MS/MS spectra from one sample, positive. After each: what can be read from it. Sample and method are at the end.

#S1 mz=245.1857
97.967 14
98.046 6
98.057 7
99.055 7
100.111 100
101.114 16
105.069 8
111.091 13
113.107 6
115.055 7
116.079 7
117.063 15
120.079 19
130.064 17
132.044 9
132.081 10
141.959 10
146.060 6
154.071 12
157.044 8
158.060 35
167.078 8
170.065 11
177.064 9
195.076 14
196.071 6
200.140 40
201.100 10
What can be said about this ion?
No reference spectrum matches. No formula scored well. Small ions: 117.063 C4H9N2O2+, 113.107 C6H13N2+, 100.111 C6H14N+. RT = 1.7 min

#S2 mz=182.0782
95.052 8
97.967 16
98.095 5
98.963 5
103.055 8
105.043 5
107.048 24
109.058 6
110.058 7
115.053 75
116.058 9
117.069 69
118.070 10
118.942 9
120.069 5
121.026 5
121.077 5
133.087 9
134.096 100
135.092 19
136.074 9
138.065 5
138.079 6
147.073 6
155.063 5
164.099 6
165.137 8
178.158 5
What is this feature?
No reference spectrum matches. Tentative formulas, best first: C9H12NO3+ 0.56. The first would be C9H11NO3 as [M+H]+. If C9H12NO3+: assigned ions: 136.074 C8H10NO+, 110.058 C6H8NO+, 107.048 C7H7O+, 103.055 C8H7+, 98.095 C6H12N+. Losses from the precursor: C2H5NO2 to 107.048. RT = 1.7 min

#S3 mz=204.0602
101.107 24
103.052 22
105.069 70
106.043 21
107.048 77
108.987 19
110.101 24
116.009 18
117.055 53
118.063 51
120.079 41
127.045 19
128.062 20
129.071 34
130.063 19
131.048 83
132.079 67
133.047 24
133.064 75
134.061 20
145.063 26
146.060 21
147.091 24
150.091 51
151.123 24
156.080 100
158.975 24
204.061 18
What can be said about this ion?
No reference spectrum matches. No formula scored well. RT = 1.7 min

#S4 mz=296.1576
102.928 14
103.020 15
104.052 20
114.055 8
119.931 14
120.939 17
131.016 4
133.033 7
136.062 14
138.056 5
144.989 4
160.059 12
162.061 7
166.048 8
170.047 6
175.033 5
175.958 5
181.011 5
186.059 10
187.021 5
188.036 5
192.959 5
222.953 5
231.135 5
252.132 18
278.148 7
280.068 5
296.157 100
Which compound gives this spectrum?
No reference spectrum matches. No formula scored well. Losses from the precursor: H2O to 278.148. RT = 1.8 min

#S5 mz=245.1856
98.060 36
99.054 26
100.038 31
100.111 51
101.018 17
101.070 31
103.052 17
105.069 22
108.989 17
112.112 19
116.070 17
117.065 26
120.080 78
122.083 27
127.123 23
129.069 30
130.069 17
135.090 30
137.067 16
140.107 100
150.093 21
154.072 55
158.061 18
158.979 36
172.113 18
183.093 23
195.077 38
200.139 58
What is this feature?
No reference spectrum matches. Tentative formulas, best first: C12H25N2O3+ 0.12. Small ions: 127.123 C7H15N2+, 116.070 C5H10NO2+, 112.112 C7H14N+, 101.070 C4H9N2O+, 100.111 C6H14N+. RT = 1.9 min

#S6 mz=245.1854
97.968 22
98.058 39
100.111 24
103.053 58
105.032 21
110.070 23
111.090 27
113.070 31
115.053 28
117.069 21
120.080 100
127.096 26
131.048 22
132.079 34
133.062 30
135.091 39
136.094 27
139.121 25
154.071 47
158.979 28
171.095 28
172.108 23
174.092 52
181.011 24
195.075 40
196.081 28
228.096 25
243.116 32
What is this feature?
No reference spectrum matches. No formula scored well. Small ions: 136.094 C5H14NO3+, 100.111 C6H14N+. RT = 2.0 min

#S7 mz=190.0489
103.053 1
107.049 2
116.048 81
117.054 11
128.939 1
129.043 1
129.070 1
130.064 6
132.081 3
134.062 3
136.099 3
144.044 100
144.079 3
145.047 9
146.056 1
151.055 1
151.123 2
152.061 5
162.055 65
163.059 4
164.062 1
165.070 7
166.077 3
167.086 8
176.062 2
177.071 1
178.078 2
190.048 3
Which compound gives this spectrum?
[M+H]+ of C10H7NO3, probably Kynurenic acid, O=C(O)c1cc(=O)c2ccccc2[nH]1. Class: Quinolines and derivatives. RT = 2.0 min.
Candidates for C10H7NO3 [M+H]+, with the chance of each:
Kynurenic acid, O=C(O)c1cc(=O)c2ccccc2[nH]1 (75%)
8-hydroxy-2-quinolinecarboxylic acid, O=C(O)c1ccc2cccc(O)c2n1 (5%)
not listed (20%)
Peak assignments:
116.048 C8H6N+ loss of C2H2O3
144.044 C9H6NO+ loss of CH2O2
162.055 C9H8NO2+ loss of CO
190.048 precursor

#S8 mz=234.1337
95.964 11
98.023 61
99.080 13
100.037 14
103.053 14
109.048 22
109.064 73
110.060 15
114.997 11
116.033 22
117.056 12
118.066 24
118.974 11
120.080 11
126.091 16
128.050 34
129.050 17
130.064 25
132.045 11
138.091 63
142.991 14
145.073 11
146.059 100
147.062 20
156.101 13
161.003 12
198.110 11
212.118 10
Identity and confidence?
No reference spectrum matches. Tentative formulas, best first: C10H20NO5+ 0.23. Small ions: 116.033 C4H6NO3+. RT = 2.0 min

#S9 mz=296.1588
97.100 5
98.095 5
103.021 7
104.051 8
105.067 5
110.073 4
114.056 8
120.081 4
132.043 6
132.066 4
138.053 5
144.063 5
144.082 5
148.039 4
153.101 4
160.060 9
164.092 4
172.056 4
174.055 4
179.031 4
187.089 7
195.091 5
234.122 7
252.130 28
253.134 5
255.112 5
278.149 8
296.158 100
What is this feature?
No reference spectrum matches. Tentative formulas, best first: C14H22N3O4+ 0.63. The first would be C14H21N3O4 as [M+H]+. If C14H22N3O4+: main product ions: 278.149 C14H20N3O3+, 252.130 C12H18N3O3+, 234.122 C12H16N3O2+, 195.091 C13H11N2+, 164.092 C6H14NO4+, 160.060 C6H10NO4+, 153.101 C8H13N2O+, 148.039 C8H6NO2+, 144.082 C10H10N+, 144.063 C6H10NO3+, 138.053 C7H8NO2+, 132.066 C5H10NO3+, 132.043 C8H6NO+, 120.081 C8H10N+, 114.056 C5H8NO2+, 105.067 C3H9N2O2+, 98.095 C6H12N+, 97.100 C7H13+. Losses from the precursor: H2O to 278.149. RT = 2.0 min

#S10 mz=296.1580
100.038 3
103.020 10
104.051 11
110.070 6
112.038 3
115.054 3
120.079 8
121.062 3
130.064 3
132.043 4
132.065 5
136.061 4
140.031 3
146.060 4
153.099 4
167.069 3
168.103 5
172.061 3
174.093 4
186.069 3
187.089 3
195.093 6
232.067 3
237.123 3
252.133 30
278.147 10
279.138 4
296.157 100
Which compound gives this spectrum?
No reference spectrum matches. No formula scored well. Losses from the precursor: H2O to 278.147. Small ions: 132.065 C5H10NO3+. RT = 2.1 min

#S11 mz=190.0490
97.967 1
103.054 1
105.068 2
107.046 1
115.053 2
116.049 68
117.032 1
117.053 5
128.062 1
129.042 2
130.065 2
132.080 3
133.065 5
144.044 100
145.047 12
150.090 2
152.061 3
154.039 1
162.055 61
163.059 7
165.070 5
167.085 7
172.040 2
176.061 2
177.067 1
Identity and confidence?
[M+H]+ of C10H7NO3, probably Kynurenic acid, O=C(O)c1cc(=O)c2ccccc2[nH]1. Class: Quinolines and derivatives. RT = 2.1 min.
Candidates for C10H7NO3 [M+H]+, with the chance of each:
Kynurenic acid, O=C(O)c1cc(=O)c2ccccc2[nH]1 (75%)
8-hydroxy-2-quinolinecarboxylic acid, O=C(O)c1ccc2cccc(O)c2n1 (5%)
not listed (20%)
Peak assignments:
116.049 C8H6N+ loss of C2H2O3
144.044 C9H6NO+ loss of CH2O2
162.055 C9H8NO2+ loss of CO

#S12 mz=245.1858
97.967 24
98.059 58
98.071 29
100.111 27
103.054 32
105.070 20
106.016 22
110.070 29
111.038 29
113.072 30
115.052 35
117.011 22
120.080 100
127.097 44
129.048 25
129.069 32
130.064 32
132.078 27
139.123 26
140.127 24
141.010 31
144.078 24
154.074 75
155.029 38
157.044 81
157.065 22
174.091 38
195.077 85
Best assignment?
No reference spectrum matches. No formula scored well. Small ions: 113.072 C5H9N2O+, 100.111 C6H14N+. RT = 2.1 min

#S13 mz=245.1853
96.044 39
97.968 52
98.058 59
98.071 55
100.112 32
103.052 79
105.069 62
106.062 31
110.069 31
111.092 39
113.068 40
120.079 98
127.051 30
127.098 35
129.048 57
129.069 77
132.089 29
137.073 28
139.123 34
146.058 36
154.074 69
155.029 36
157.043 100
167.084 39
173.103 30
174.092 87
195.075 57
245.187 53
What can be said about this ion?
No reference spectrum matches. No formula scored well. Small ions: 139.123 C8H15N2+, 111.092 C6H11N2+, 100.112 C6H14N+. RT = 2.1 min

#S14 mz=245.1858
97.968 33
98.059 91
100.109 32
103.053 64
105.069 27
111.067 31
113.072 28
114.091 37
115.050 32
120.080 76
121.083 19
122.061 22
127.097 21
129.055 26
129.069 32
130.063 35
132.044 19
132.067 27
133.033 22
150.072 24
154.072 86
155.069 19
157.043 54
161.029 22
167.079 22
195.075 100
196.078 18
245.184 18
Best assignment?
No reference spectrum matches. No formula scored well. Small ions: 113.072 C5H9N2O+. RT = 2.1 min

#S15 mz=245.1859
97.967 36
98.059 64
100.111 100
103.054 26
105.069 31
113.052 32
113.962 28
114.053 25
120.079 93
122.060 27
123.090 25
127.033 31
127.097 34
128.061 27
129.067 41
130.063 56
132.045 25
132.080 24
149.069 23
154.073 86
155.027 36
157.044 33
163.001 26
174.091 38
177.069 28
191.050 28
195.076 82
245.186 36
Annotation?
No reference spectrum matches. No formula scored well. Small ions: 100.111 C6H14N+. RT = 2.2 min

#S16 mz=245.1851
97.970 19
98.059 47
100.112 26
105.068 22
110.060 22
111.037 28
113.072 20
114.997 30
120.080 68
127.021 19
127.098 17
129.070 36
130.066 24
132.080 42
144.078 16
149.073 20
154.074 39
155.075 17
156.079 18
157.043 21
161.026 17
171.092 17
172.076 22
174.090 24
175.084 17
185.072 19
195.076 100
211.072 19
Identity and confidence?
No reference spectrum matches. No formula scored well. Small ions: 113.072 C5H9N2O+, 100.112 C6H14N+. RT = 2.2 min

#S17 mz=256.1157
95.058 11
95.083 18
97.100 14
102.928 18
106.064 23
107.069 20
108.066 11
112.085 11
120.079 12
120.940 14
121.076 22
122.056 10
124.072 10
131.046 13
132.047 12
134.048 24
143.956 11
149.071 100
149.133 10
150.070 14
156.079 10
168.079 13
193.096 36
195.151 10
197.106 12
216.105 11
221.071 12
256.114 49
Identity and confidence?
Composition C10H19NNaO5+; not identified further. Another ion of the same compound would help confirm this. Much of the strong signal is not assigned to this ion. RT = 2.2 min

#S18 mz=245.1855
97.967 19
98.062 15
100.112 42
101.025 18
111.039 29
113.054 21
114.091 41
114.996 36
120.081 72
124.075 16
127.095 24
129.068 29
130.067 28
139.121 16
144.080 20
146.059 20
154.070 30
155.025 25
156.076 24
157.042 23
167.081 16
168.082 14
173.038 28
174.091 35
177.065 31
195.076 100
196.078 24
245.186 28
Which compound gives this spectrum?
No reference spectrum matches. No formula scored well. Small ions: 100.112 C6H14N+. RT = 2.3 min

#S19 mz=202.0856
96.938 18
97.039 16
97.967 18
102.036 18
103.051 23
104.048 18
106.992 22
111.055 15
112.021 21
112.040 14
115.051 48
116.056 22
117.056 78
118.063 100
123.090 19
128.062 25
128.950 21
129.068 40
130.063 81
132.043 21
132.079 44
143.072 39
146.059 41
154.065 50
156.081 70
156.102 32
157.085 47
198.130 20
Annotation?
Likely formula C12H11NO2 ([M+H]+, ion C12H12NO2+). RT = 2.3 min.
Candidates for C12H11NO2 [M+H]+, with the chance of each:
3-(1H-indol-3-yl)-2-methylprop-2-enoic acid, CC(=Cc1c[nH]c2ccccc12)C(=O)O (17%)
3-methyl-4,9-dihydro-3H-pyrano[3,4-b]indol-1-one, CC1Cc2c([nH]c3ccccc23)C(=O)O1 (4%)
not listed (79%)
Peak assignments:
104.048 C7H6N+ loss of C5H6O2
112.040 C5H6NO2+ loss of C7H6
118.063 C8H8N+ loss of C4H4O2
129.068 C10H9+ loss of C2H3NO2
130.063 C9H8N+ loss of C3H4O2
132.043 C8H6NO+ loss of C4H6O
132.079 C9H10N+ loss of C3H2O2
146.059 C9H8NO+ loss of C3H4O
154.065 C11H8N+ loss of CH4O2
156.081 C11H10N+ loss of CH2O2

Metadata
Sample origin: Photorhabdus or Xenorhabdus
Acquired on: impact
Preparation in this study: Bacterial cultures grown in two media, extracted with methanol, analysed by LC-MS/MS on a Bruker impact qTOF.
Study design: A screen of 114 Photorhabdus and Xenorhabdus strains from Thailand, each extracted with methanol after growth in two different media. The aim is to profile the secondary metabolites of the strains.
Sample: method: Bruker impact qTOF LC-MS/MS; extract: methanol; material: bacterial culture extract
Dataset: PhotoXeno Thai screen
Repository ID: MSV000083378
